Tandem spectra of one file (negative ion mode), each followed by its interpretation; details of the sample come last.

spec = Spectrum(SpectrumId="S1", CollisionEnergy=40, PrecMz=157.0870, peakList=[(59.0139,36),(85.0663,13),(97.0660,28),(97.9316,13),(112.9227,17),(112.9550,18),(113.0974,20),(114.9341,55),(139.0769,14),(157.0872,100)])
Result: Ion formula C8H13O3-; adduct and structure open. The spectrum may be mixed. tR 1.1 min.
Fragment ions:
m/z 59.0139 C2H3O2-
m/z 85.0663 C5H9O-
m/z 97.0660 C6H9O-
m/z 113.0974 C7H13O-
m/z 139.0769 C8H11O2-
m/z 157.0872 C8H13O3- precursor

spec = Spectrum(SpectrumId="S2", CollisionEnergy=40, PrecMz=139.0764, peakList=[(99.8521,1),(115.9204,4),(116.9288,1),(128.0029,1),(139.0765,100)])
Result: Ion formula C8H11O2-; adduct and structure open. tR 1.2 min.

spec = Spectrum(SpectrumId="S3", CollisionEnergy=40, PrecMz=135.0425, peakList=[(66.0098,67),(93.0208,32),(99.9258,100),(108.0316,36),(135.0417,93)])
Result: Ion C4H3N6-, likely [M-H]- of C4H4N6; structure open. The spectrum may be mixed. tR 1.2 min.
Structure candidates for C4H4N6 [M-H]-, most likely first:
[1,2,4]triazolo[1,5-a][1,3,5]triazin-7-amine, Nc1ncnc2ncnn12, p=5%
4,6-diamino-1,3,5-triazine-2-carbonitrile, N#Cc1nc(N)nc(N)n1, p=5%
N=c1nc2nc[nH]nc-2[nH]1 (in silico), p=3%
none of these, p=87%

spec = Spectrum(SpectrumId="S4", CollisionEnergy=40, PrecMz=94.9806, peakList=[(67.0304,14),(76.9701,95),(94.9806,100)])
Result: Likely inorganic or metal-containing ion. tR 1.2 min.

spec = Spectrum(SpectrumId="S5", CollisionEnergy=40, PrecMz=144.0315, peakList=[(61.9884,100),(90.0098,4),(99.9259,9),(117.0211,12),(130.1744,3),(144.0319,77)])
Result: Tentative composition C6H2N5-. Much of the strong signal is not assigned to this ion. tR 1.2 min.

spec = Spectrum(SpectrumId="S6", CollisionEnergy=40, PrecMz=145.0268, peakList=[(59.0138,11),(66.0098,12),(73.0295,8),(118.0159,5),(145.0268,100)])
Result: Tentative composition C5HN6-. A better scan would help confirm this. The spectrum may be mixed. tR 1.2 min.

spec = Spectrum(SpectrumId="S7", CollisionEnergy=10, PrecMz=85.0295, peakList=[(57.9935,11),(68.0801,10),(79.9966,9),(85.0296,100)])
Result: Tentative composition C4H5O2-. The spectrum may be mixed. tR 1.2 min.

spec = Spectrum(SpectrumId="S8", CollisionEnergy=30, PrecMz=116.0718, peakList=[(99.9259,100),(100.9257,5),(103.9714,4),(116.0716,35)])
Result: Tentative composition C5H10NO2-. Much of the strong signal is not assigned to this ion. The spectrum may be mixed. tR 1.2 min.

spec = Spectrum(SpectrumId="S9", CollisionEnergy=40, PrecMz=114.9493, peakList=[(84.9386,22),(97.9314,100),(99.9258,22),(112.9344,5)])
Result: Likely inorganic or metal-containing ion. The spectrum may be mixed. tR 1.2 min.

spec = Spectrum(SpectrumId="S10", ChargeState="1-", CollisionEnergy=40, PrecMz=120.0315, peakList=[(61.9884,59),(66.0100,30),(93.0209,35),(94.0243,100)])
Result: Tentative composition C4H2N5-. A better scan would help confirm this. Much of the strong signal is not assigned to this ion. tR 1.2 min.

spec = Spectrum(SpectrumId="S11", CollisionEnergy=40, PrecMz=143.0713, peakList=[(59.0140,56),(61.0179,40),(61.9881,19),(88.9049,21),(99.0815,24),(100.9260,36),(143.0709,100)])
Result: Ion formula C7H11O3-; adduct and structure open. The spectrum may be mixed. tR 1.2 min.

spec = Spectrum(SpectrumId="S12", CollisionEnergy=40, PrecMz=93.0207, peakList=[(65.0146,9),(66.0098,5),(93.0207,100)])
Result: Ion C3HN4-, likely [M-H]- of C3H2N4; structure open. tR 1.2 min.

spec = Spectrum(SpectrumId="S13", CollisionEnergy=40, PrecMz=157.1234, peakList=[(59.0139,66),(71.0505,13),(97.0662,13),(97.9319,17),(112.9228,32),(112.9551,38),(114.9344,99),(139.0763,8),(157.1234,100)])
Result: Ion C9H17O2-, likely [M-H]- of C9H18O2; structure open. The spectrum may be mixed. tR 1.2 min.

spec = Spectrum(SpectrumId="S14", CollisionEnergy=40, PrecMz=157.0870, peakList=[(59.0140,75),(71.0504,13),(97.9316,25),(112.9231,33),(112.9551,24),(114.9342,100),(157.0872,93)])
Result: Ion formula C8H13O3-; adduct and structure open. The spectrum may be mixed. tR 1.2 min.

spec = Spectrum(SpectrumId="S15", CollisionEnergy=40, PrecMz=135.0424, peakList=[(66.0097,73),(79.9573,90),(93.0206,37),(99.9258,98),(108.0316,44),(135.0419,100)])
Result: Ion C4H3N6-, likely [M-H]- of C4H4N6; structure open. The spectrum may be mixed. tR 1.2 min.

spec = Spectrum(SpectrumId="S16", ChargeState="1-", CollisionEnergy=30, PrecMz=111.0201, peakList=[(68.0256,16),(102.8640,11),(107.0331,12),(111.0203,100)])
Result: Tentative composition C4H3N2O2-. tR 1.3 min.

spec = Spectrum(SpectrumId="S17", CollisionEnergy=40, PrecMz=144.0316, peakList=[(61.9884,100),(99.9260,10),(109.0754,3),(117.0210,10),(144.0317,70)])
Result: Tentative composition C6H2N5-. Much of the strong signal is not assigned to this ion. tR 1.3 min.

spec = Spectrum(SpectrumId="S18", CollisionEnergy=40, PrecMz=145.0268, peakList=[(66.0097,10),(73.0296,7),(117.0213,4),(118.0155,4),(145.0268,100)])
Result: Tentative composition C5HN6-. The spectrum may be mixed. tR 1.3 min.

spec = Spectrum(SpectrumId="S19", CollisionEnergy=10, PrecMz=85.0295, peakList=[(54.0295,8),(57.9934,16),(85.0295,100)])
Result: Ion formula C4H5O2-; adduct and structure open. Possibly formed in the source. The spectrum may be mixed. tR 1.3 min.

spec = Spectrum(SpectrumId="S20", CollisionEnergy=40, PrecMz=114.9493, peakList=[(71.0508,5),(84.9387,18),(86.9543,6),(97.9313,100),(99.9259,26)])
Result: Likely inorganic or metal-containing ion. The spectrum may be mixed. tR 1.3 min.

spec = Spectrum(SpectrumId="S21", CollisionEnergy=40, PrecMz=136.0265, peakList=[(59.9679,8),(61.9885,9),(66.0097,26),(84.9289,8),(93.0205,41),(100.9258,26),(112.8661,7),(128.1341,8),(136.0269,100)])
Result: Ion formula C4H2N5O-; adduct and structure open. A better scan would help confirm this. The spectrum may be mixed. tR 1.3 min.

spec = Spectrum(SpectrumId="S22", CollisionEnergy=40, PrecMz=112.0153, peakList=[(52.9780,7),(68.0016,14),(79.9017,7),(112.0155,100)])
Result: Ion C3H2N3O2-, likely [M-H]- of C3H3N3O2; structure open. The spectrum may be mixed. tR 1.3 min.
Structure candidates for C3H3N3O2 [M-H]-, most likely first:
Nitroimidazole, O=[N+]([O-])c1ncc[nH]1, p=37%
5-nitro-1H-imidazole, O=[N+]([O-])c1cnc[nH]1, p=4%
none of these, p=59%
Fragment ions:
m/z 68.0016 C2N2O-•
m/z 112.0155 C3H2N3O2- precursor

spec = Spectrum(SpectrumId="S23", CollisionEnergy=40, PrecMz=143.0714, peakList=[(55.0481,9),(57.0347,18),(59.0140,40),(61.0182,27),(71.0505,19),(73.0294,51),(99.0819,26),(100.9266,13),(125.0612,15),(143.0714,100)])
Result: Ion C7H11O3-, likely [M-H]- of C7H12O3; structure open. tR 1.3 min.
Fragment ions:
m/z 57.0347 C3H5O-
m/z 59.0140 C2H3O2-
m/z 71.0505 C4H7O-
m/z 73.0294 C3H5O2-
m/z 99.0819 C6H11O-
m/z 125.0612 C7H9O2-
m/z 143.0714 C7H11O3- precursor

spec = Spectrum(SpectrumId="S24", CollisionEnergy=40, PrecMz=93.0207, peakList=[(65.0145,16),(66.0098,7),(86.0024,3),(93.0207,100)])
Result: Ion C3HN4-, likely [M-H]- of C3H2N4; structure open. tR 1.3 min.

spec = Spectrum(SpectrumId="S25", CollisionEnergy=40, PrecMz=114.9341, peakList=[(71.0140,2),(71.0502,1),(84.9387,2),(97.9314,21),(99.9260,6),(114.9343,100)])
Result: Unassigned. tR 1.3 min.

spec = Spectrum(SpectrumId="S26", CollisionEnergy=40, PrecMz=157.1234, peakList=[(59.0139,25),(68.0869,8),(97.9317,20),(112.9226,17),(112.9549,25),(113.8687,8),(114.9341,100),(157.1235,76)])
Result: Ion C9H17O2-, likely [M-H]- of C9H18O2; structure open. The spectrum may be mixed. tR 1.3 min.

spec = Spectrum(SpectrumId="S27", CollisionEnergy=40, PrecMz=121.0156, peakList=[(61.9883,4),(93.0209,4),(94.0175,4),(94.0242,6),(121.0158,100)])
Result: Tentative composition C4HN4O-. A better scan would help confirm this. tR 1.3 min.

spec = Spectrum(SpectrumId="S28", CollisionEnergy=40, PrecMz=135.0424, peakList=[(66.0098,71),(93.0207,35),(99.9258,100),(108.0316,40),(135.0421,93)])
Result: Ion C4H3N6-, likely [M-H]- of C4H4N6; structure open. The spectrum may be mixed. tR 1.3 min.
Structure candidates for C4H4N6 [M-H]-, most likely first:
[1,2,4]triazolo[1,5-a][1,3,5]triazin-7-amine, Nc1ncnc2ncnn12, p=5%
4,6-diamino-1,3,5-triazine-2-carbonitrile, N#Cc1nc(N)nc(N)n1, p=5%
N=c1nc2nc[nH]nc-2[nH]1 (in silico), p=3%
none of these, p=87%

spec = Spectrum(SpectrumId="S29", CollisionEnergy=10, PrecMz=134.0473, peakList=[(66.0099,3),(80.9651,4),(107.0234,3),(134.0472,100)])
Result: Ion formula C5H4N5-; adduct and structure open. tR 1.4 min.

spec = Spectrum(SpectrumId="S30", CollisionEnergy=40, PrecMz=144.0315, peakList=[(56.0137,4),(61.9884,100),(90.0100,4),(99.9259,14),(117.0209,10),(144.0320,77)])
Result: Tentative composition C6H2N5-. Much of the strong signal is not assigned to this ion. The spectrum may be mixed. tR 1.4 min.

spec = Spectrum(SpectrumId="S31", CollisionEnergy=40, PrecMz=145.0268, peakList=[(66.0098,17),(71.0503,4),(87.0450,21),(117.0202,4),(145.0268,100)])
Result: Tentative composition C5HN6-. A better scan would help confirm this. The spectrum may be mixed. tR 1.4 min.

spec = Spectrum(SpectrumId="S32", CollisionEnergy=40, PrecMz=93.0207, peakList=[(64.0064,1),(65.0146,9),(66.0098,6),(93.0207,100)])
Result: Ion C3HN4-, likely [M-H]- of C3H2N4; structure open. tR 1.4 min.

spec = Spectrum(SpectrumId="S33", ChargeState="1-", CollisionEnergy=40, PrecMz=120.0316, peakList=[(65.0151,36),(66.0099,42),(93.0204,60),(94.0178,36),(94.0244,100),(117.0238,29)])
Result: Ion C4H2N5-, likely [M-H]- of C4H3N5; structure open. Much of the strong signal is not assigned to this ion. tR 1.4 min.

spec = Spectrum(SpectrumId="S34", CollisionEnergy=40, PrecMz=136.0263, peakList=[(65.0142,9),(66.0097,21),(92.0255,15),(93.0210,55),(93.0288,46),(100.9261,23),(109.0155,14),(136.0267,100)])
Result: Ion C4H2N5O-, likely [M-H]- of C4H3N5O; structure open. A better scan would help confirm this. The spectrum may be mixed. tR 1.4 min.
Fragment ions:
m/z 65.0142 C3HN2-
m/z 136.0267 C4H2N5O- precursor

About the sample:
Acquired on: Thermo Orbitrap Exploris 120
Preparation in this study: Cells extracted with cold 80% methanol, sonicated, dried under nitrogen and reconstituted. HILIC ( Atlantis Premier BEH Z-HILIC) on Orbitrap Exploris 120, negative ESI, m/z 70-1050, MS2 HCD.
Sample metadata: run type: pooled QC; material: Colon; chromatography: HILIC; Atlantis Premier BEH Z-HILIC Column (2.1 × 100 mm, 1.7 μm)
Data set: Metabolic Flux Analysis of Glycolysis and the Pentose Phosphate Pathway Using U-¹³C-Glucose Stable Isotope Tracing in WT type and TIGAR-knockout HIEC-6 cells
Repository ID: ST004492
